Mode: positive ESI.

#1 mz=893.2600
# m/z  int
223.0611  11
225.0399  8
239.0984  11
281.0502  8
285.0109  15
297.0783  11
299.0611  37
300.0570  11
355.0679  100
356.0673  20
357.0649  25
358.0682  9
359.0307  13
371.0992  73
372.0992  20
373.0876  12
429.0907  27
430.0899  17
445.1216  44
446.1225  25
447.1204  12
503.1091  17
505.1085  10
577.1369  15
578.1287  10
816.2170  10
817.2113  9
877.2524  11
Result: Reads as siloxane background ion. A better scan would help confirm this. Retention time: 6.8 min.

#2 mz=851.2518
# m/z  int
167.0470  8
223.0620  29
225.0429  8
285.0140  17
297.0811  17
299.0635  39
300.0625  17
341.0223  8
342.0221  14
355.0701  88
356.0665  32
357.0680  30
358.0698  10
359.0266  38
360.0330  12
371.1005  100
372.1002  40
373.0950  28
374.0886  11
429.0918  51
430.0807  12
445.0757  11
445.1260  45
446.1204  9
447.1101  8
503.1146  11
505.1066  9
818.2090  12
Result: Reads as siloxane background ion. Retention time: 6.8 min.

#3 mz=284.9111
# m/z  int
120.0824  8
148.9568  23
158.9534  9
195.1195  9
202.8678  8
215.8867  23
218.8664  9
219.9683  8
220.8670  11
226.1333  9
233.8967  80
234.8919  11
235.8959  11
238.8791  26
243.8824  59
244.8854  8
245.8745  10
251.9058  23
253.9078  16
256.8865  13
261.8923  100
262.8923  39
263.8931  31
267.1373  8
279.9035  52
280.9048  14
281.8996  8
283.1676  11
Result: Reads as inorganic or metal-containing ion. A better scan would help confirm this. Retention time: 6.9 min.

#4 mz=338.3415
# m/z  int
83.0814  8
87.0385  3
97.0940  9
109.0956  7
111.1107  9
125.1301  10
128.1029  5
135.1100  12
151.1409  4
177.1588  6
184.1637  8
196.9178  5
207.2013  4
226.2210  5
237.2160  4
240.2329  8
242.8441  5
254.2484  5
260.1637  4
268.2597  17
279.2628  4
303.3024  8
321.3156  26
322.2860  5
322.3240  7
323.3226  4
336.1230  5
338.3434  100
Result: Precursor loses NH3 to 321.3156, H2O + NH3 to 303.3024. Ion formula probably C22H44NO+. Retention time: 5.9 min.

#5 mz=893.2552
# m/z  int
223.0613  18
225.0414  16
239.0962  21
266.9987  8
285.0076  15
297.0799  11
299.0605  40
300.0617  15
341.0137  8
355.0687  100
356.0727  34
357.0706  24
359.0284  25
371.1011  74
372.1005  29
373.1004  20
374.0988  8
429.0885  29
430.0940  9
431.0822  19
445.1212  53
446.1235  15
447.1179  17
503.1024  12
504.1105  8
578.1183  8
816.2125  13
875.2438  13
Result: Reads as siloxane background ion. A better scan would help confirm this. Retention time: 6.8 min.

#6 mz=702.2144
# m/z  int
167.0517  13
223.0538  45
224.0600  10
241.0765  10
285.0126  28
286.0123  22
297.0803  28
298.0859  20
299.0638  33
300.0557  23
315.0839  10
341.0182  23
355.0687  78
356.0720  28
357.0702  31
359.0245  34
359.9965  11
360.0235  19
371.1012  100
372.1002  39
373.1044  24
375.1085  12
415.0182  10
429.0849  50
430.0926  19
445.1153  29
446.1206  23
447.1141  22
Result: Reads as siloxane background ion. A better scan would help confirm this. Retention time: 6.1 min.

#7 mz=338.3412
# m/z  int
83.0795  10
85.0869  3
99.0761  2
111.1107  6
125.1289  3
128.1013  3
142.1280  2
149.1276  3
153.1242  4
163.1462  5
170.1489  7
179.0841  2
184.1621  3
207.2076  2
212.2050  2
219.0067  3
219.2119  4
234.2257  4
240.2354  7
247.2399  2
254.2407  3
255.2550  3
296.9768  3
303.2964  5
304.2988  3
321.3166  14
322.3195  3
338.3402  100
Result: Ion formula probably C22H44NO+. Retention time: 5.9 min.

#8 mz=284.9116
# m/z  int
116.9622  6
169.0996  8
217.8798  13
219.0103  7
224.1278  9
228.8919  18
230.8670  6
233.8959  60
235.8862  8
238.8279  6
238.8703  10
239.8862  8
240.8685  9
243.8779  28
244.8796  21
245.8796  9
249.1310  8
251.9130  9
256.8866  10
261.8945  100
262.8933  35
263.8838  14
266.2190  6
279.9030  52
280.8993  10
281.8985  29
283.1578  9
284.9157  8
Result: Reads as inorganic or metal-containing ion. A better scan would help confirm this. Retention time: 6.7 min.

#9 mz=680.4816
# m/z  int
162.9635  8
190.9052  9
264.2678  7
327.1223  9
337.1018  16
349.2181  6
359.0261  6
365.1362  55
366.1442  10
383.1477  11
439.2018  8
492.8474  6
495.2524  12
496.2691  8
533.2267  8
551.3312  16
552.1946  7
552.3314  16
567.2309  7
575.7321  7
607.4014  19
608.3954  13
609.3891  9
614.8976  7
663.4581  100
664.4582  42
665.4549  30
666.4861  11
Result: Ion formula probably C42H67NO4P+. A better scan would help confirm this. Retention time: 6.3 min.

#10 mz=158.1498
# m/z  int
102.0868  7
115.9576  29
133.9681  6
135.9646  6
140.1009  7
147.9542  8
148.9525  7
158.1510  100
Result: Reads as inorganic or metal-containing ion. A better scan would help confirm this. Retention time: 6.4 min.

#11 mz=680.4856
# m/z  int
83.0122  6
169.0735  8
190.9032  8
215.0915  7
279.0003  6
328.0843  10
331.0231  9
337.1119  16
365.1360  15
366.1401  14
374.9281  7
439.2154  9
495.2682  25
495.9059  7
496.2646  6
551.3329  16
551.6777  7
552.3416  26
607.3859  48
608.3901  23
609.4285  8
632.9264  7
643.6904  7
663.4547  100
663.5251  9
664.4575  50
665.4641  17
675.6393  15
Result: Precursor loses NH3 to 663.4547. Ion formula probably C42H67NO4P+. A better scan would help confirm this. Retention time: 6.3 min.

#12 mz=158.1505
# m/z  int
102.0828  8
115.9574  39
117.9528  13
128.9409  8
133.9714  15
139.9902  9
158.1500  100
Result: Reads as inorganic or metal-containing ion. Retention time: 6.3 min.

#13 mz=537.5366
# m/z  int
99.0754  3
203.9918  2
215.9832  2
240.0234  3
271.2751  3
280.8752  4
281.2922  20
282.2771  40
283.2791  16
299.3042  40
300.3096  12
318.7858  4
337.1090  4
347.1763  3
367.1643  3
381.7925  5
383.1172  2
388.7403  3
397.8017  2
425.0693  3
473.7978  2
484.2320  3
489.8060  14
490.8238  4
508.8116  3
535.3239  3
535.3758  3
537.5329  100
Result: [M+H]+ of C34H68N2O2; a weak lead is N-[2-(hexadecanoylamino)ethyl]hexadecanamide, CCCCCCCCCCCCCCCC(=O)NCCNC(=O)CCCCCCCCCCCCCCC or something close to it. A better scan would help confirm this. Retention time: 6.0 min.
Possible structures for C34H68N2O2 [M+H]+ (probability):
  N-[2-(hexadecanoylamino)ethyl]hexadecanamide, CCCCCCCCCCCCCCCC(=O)NCCNC(=O)CCCCCCCCCCCCCCC 63%
  other 37%

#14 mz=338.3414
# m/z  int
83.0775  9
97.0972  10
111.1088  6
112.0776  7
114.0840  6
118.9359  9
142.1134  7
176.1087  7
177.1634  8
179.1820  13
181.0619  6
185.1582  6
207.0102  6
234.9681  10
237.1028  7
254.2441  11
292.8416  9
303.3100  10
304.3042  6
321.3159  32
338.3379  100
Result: Precursor loses NH3 to 321.3159. Fragments: 321.3159 C22H41O+, 254.2441 C16H32NO+, 177.1634 C13H21+. Ion formula probably C22H44NO+. Retention time: 5.9 min.

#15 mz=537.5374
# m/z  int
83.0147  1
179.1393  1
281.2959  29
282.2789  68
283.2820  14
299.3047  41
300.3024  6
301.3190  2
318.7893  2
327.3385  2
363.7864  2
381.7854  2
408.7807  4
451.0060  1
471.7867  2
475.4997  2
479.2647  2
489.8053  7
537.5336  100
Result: [M+H]+ of C34H68N2O2; a weak lead is N-[2-(hexadecanoylamino)ethyl]hexadecanamide, CCCCCCCCCCCCCCCC(=O)NCCNC(=O)CCCCCCCCCCCCCCC or something close to it. Retention time: 6.0 min.
Possible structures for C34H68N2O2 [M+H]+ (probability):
  N-[2-(hexadecanoylamino)ethyl]hexadecanamide, CCCCCCCCCCCCCCCC(=O)NCCNC(=O)CCCCCCCCCCCCCCC 62%
  other 38%

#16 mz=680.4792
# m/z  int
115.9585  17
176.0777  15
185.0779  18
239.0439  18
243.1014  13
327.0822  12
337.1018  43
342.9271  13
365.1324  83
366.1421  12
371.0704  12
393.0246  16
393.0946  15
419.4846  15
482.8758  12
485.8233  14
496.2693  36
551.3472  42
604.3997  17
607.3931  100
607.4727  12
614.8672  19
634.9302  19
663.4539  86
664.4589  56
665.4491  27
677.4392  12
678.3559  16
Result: Precursor loses NH3 to 663.4539. Ion formula probably C42H67NO4P+. Retention time: 6.3 min.

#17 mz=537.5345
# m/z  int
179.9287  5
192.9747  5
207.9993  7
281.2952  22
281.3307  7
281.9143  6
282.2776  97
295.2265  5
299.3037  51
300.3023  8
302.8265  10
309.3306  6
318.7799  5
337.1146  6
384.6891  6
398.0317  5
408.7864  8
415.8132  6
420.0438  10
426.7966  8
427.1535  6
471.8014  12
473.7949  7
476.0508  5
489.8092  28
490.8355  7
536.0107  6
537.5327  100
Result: Ion formula probably C34H69N2O2+. Retention time: 5.9 min.
Possible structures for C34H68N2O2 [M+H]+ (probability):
  N-[2-(hexadecanoylamino)ethyl]hexadecanamide, CCCCCCCCCCCCCCCC(=O)NCCNC(=O)CCCCCCCCCCCCCCC 39%
  other 61%

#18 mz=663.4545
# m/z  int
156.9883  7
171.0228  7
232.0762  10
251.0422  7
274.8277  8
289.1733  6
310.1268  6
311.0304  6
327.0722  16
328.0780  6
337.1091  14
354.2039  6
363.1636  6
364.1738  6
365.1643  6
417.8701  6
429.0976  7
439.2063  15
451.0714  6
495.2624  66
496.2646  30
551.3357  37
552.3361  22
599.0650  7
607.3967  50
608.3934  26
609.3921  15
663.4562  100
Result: C42H64O4P+; most likely C42H63O4P as [M+H]+. No structure assigned. Retention time: 6.3 min.

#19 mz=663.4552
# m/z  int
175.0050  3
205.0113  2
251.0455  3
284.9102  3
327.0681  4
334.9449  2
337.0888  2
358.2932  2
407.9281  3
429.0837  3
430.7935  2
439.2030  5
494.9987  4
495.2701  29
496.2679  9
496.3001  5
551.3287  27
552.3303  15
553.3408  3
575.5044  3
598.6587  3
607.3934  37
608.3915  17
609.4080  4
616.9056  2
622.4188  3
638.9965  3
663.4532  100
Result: Precursor loses C4H8 to 607.3934. Peaks explained: 607.3934 C38H56O4P+, 551.3287 C34H48O4P+, 439.2030 C26H32O4P+. [M+H]+ of C42H63O4P, probably Tris(2,4-di-tert-butylphenyl)phosphate, CC(C)(C)c1ccc(OP(=O)(Oc2ccc(C(C)(C)C)cc2C(C)(C)C)Oc2ccc(C(C)(C)C)cc2C(C)(C)C)c(C(C)(C)C)c1. Retention time: 6.3 min.
Possible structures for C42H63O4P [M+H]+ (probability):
  Tris(2,4-di-tert-butylphenyl)phosphate, CC(C)(C)c1ccc(OP(=O)(Oc2ccc(C(C)(C)C)cc2C(C)(C)C)Oc2ccc(C(C)(C)C)cc2C(C)(C)C)c(C(C)(C)C)c1 83%
  other 17%

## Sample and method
Organism or sample type: Homo sapiens
MS platform: maXis
Material: urine
Clinical group: healthy
Title: DrugMetabolism
Accession: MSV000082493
